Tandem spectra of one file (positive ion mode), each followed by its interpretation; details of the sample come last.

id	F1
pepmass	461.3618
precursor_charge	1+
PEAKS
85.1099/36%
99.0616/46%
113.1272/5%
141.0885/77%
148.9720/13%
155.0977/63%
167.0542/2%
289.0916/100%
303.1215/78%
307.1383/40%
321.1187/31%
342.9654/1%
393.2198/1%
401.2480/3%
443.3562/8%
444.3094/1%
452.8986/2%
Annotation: Best ion formula, uncertain: C29H49O4+. A better scan would help confirm this. Some main peaks are unassigned, so the spectrum may be mixed. Retention time: 1313 s.

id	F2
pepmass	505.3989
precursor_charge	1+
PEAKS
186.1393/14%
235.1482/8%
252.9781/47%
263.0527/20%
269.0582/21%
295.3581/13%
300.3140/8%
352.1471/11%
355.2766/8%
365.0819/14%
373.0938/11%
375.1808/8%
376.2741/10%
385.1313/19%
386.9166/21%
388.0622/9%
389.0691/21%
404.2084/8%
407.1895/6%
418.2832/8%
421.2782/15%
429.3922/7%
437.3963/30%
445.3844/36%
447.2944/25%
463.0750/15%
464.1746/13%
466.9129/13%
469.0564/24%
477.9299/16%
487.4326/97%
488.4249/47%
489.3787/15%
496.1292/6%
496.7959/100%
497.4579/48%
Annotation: Best ion formula, uncertain: C30H53N2O4+. A better scan would help confirm this. Some main peaks are unassigned, so the spectrum may be mixed. Retention time: 1325 s.

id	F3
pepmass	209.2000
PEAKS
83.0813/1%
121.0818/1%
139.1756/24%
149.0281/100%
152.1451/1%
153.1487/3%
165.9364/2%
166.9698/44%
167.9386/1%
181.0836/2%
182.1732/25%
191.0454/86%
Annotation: Best ion formula, uncertain: C13H25N2+. A better scan would help confirm this. Some main peaks are unassigned, so the spectrum may be mixed. Retention time: 1327 s.

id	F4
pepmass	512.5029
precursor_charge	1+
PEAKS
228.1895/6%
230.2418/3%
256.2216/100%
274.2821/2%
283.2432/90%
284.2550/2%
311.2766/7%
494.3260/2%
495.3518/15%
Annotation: Composition C32H66NO3+; not identified further. A better scan would help confirm this. Retention time: 1332 s.

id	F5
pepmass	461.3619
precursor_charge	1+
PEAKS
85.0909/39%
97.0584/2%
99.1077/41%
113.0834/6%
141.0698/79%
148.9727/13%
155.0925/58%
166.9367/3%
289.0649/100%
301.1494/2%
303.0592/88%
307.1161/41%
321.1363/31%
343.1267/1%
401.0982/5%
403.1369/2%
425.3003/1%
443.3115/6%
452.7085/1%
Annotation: Composition C29H49O4+; not identified further. A better scan would help confirm this. Some main peaks are unassigned, so the spectrum may be mixed. Retention time: 1333 s.

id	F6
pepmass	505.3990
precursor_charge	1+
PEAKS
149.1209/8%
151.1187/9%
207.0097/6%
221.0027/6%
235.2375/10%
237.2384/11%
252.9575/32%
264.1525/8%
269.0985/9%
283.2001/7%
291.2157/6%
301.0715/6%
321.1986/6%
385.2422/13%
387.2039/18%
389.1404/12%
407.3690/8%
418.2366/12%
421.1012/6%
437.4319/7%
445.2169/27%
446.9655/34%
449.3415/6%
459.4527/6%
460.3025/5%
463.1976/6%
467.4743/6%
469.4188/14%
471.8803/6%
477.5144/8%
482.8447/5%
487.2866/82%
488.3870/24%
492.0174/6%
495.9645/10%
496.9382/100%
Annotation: Best ion formula, uncertain: C30H53N2O4+. A better scan would help confirm this. Some main peaks are unassigned, so the spectrum may be mixed. Retention time: 1335 s.

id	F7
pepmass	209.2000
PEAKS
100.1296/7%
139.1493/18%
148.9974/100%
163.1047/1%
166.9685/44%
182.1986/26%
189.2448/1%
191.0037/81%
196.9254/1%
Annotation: Composition C13H25N2+; not identified further. A better scan would help confirm this. Some main peaks are unassigned, so the spectrum may be mixed. Retention time: 1336 s.

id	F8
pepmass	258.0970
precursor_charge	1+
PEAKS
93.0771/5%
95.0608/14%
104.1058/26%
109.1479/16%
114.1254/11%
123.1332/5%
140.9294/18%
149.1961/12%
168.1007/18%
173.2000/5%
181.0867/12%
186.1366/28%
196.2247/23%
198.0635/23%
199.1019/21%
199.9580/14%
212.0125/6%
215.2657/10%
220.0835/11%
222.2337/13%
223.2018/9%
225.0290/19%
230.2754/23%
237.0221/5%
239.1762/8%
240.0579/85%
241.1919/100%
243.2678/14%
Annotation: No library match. Formula: undetermined. Small ions: 104.1058 C5H14NO+, 95.0608 C5H7N2+. Often a marker: 104.1058 (choline); isomers are possible. Retention time: 1341 s.

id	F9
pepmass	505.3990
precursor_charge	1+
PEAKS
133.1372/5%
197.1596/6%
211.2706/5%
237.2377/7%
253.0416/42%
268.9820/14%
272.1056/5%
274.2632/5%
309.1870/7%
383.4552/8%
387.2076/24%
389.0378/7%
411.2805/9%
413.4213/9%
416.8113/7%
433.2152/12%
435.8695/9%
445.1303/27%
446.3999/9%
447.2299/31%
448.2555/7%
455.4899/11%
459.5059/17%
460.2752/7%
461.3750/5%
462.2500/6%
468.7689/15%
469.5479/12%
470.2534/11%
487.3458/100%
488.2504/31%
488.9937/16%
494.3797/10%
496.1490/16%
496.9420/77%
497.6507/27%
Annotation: Best ion formula, uncertain: C30H53N2O4+. A better scan would help confirm this. Some main peaks are unassigned, so the spectrum may be mixed. Retention time: 1345 s.

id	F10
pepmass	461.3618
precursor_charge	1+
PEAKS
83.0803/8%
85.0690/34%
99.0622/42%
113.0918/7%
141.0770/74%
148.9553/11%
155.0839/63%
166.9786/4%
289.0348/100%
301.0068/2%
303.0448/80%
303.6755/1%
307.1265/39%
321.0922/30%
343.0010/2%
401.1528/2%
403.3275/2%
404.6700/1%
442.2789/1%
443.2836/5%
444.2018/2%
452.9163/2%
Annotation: Composition C29H49O4+; not identified further. A better scan would help confirm this. Some main peaks are unassigned, so the spectrum may be mixed. Retention time: 1352 s.

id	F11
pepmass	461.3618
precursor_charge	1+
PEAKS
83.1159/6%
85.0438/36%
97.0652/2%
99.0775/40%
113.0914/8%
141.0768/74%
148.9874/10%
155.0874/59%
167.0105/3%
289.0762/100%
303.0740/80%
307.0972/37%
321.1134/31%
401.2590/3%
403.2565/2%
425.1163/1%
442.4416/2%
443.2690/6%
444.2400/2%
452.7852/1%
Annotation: Composition C29H49O4+; not identified further. A better scan would help confirm this. Some main peaks are unassigned, so the spectrum may be mixed. Retention time: 1361 s.

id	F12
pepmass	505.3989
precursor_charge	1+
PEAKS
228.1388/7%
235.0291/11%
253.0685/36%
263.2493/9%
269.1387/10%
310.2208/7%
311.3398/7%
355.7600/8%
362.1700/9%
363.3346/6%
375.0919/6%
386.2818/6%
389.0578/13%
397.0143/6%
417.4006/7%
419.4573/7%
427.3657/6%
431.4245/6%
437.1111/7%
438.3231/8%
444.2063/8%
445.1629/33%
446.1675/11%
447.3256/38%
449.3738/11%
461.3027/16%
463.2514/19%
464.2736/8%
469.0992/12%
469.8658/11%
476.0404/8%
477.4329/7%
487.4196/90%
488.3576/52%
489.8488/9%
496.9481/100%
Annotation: Best ion formula, uncertain: C30H53N2O4+. A better scan would help confirm this. Retention time: 1364 s.

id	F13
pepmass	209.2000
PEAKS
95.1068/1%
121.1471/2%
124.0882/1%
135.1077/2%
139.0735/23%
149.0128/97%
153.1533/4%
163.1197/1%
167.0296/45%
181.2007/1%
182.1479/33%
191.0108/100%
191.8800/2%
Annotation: Composition C13H25N2+; not identified further. A better scan would help confirm this. Some main peaks are unassigned, so the spectrum may be mixed. Retention time: 1366 s.

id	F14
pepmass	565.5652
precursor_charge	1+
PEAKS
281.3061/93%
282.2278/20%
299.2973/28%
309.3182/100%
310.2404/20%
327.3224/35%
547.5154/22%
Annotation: Tentatively N-[2-(hexadecanoylamino)ethyl]octadecanamide, CCCCCCCCCCCCCCCCCC(=O)NCCNC(=O)CCCCCCCCCCCCCCC or a related isomer (C36H72N2O2, [M+H]+). A better scan would help confirm this. Retention time: 1368 s.
Ranked candidates for C36H72N2O2 [M+H]+: N-[2-(hexadecanoylamino)ethyl]octadecanamide, CCCCCCCCCCCCCCCCCC(=O)NCCNC(=O)CCCCCCCCCCCCCCC: 0.69; not listed: 0.31
Assigned peaks: 299.2973 C19H39O2+; 309.3182 C21H41O+

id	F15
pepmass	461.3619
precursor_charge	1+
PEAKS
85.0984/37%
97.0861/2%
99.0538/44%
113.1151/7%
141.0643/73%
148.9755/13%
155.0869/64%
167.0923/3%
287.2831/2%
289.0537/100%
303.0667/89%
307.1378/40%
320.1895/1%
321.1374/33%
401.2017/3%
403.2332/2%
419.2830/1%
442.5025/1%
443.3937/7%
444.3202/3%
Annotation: Composition C29H49O4+; not identified further. A better scan would help confirm this. Some main peaks are unassigned, so the spectrum may be mixed. Retention time: 1372 s.

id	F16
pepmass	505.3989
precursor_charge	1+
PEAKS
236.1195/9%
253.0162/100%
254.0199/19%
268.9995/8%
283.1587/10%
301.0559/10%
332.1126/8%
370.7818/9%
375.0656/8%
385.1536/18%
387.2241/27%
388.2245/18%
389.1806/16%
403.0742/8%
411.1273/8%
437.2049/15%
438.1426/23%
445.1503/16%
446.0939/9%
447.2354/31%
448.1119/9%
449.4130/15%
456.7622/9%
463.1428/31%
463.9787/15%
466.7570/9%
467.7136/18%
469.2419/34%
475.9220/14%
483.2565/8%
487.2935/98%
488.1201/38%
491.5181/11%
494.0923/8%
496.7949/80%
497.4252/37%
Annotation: Best ion formula, uncertain: C30H53N2O4+. A better scan would help confirm this. Retention time: 1374 s.

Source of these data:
Acquired on: LTQ Velos ETD
Method: lipidomics LC-MS/MS positive mode
Run type: blank
Title: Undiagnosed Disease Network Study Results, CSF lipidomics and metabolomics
